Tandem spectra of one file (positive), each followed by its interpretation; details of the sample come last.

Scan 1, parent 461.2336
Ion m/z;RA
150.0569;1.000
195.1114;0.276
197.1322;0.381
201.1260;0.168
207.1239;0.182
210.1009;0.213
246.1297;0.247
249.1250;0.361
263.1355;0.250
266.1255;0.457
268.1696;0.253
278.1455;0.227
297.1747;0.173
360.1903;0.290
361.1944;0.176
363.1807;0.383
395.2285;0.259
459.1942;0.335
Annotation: No annotation. Elutes at 2.7 min.

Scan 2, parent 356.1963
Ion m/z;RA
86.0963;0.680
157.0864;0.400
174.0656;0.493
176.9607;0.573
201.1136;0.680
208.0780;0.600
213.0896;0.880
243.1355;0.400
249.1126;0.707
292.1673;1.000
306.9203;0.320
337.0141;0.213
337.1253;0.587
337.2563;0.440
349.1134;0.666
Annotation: Tentative formulas, best first: C20H26N3O3+ 0.30. By mass alone: 86.0963 C5H12N+. Elutes at 2.8 min.

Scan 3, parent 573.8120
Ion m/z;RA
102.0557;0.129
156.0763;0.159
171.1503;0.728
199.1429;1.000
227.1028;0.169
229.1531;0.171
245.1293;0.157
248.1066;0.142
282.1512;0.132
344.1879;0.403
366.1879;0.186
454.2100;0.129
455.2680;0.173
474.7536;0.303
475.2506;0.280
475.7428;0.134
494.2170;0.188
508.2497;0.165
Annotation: By mass alone: 171.1503 C9H19N2O+, 102.0557 C4H8NO2+. Elutes at 3.6 min.

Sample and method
Species: Staphylococcus aureus
Mass spectrometer: maXis
Sample: clinical group: atopic dermatitis; extract: ethyl acetate/methanol 50/50, SPE Oasis HLB; material: bacterial isolate extract
Title: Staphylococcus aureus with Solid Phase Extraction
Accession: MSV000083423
